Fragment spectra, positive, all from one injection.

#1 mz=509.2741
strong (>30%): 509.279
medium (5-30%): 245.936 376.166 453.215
Ion formula probably C29H43NaO4P+. This ion alone may not settle the call. Observed at 412 s.

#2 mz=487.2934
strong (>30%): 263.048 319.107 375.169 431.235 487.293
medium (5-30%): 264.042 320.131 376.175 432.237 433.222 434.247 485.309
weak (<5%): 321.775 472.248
[M+H]+ of C29H43O4P; best candidate, uncertain: CC(C)(C)c1cc2c(c(C(C)(C)C)c1)OP(=O)(O)Oc1c(cc(C(C)(C)C)cc1C(C)(C)C)C2. Likely class: Organic phosphoric acids and derivatives. (p = 0.55). Observed at 412 s.
Annotated peaks: 487.293 = precursor | 431.235 = C25H36O4P+ | 375.169 = C21H28O4P+ | 319.107 = C17H20O4P+
Possible structures for C29H43O4P [M+H]+ (probability): CC(C)(C)c1cc2c(c(C(C)(C)C)c1)OP(=O)(O)Oc1c(cc(C(C)(C)C)cc1C(C)(C)C)C2: 0.55 | COP1(=O)Oc2c(cc(C(C)(C)C)cc2C(C)(C)C)-c2cc(C(C)(C)C)cc(C(C)(C)C)c2O1: 0.03 | CC(C)(C)c1cc(C(C)(C)C)c2cc1Cc1cc(c(C(C)(C)C)cc1C(C)(C)C)OP(=O)(O)O2: 0.03 | other: 0.39

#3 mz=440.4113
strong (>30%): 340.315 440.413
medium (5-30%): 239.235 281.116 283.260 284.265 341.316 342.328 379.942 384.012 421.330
Ion formula probably C27H54NO3+. This scan alone may not settle the call. (p = 0.83). Observed at 400 s.
Annotated peaks: 440.413 = precursor | 283.260 = C18H35O2+ | 239.235 = C16H31O+

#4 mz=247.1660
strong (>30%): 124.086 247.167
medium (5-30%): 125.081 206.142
Ion formula probably C12H19N6+. (p = 0.74). Observed at 403 s.
Annotated peaks: 247.167 = precursor | 125.081 = C5H9N4+ | 124.086 = C6H10N3+

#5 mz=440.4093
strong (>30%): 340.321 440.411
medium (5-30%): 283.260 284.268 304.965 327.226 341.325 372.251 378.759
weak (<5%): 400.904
Ion C27H54NO3+, likely [M+H]+ of C27H53NO3; structure open. This scan alone may not settle the call. (p = 0.82). Observed at 401 s.
Annotated peaks: 440.411 = precursor | 340.321 = C21H42NO2+ | 283.260 = C18H35O2+
Possible structures for C27H53NO3 [M+H]+ (probability): CCCCCCCCCCCCCCCC(=O)OCCN1C(C)(C)CC(O)CC1(C)C (in silico): 0.18 | other: 0.82

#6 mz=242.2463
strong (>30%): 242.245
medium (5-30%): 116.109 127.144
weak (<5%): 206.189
Ion formula probably C15H32NO+. This scan alone may not settle the call. Observed at 399 s.

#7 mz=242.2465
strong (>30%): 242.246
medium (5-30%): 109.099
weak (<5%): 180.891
Ion formula C15H32NO+; adduct and structure open. This scan alone may not settle the call. (p = 0.92). Observed at 396 s.
Annotated peaks: 242.246 = precursor | 109.099 = C8H13+

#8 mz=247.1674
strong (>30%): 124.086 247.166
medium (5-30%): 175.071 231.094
Ion formula probably C12H19N6+. This scan alone may not settle the call. (p = 0.83). Observed at 388 s.
Annotated peaks: 247.166 = precursor | 175.071 = C7H7N6+ | 124.086 = C6H10N3+

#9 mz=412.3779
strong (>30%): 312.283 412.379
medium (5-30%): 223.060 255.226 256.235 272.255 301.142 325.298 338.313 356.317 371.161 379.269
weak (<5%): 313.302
Ion C25H50NO3+, likely [M+H]+ of C25H49NO3; structure open. Likely class: Fatty Acyls. This scan alone may not settle the call. (p = 0.86). Observed at 361 s.
Annotated peaks: 412.379 = precursor | 356.317 = C21H42NO3+ | 272.255 = C16H34NO2+
Possible structures for C25H49NO3 [M+H]+ (probability): CCCCCCCCCCCCCC(=O)OCCN1C(C)(C)CC(O)CC1(C)C (in silico): 0.18 | other: 0.82

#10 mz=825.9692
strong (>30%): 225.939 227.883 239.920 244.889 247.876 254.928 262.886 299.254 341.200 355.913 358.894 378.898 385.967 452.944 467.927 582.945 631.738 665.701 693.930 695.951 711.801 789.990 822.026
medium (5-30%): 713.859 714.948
Losses from the precursor: HCl to 789.990, C5H8O4 to 693.930. Observed at 353 s.

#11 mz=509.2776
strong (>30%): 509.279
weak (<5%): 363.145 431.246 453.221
Ion formula probably C29H43NaO4P+. This ion alone may not settle the call. (p = 0.77). Observed at 413 s.

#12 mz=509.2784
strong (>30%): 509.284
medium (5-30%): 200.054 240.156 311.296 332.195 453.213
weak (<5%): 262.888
Ion formula probably C29H43NaO4P+. This ion alone may not settle the call. Observed at 411 s.

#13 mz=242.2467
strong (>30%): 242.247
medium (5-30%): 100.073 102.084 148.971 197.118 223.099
Ion formula probably C15H32NO+. This scan alone may not settle the call. Observed at 399 s.

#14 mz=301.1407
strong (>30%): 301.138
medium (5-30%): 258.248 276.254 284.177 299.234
Ion formula probably C16H22NaO4+. This scan alone may not settle the call. Observed at 380 s.

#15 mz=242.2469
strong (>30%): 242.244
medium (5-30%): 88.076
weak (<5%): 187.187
Ion C15H32NO+, likely [M+H]+ of C15H31NO; structure open. This scan alone may not settle the call. (p = 0.72). Observed at 397 s.
Annotated peaks: 242.244 = precursor | 88.076 = C4H10NO+
Possible structures for C15H31NO [M+H]+ (probability): N-tridecylacetamide, CCCCCCCCCCCCCNC(C)=O: 0.22 | N-butyl-8-methyldecanamide, CCCCNC(=O)CCCCCCC(C)CC: 0.10 | N-(9-methyldecyl)butanamide, CCCC(=O)NCCCCCCCCC(C)C: 0.06 | other: 0.62

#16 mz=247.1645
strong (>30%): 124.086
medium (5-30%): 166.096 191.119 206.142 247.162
Ion formula probably C12H19N6+. This scan alone may not settle the call. (p = 0.83). Observed at 412 s.
Annotated peaks: 124.086 = C6H10N3+

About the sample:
Species: Staphylococcus aureus
Acquired on: maXis
Preparation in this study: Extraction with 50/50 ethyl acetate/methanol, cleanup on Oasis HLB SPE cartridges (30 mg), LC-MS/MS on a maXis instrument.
This injection: material: bacterial isolate extract; extract: ethyl acetate/methanol 50/50, SPE Oasis HLB; clinical group: atopic dermatitis
Data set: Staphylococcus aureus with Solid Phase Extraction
Tags: metabolomics, LC-MS
MassIVE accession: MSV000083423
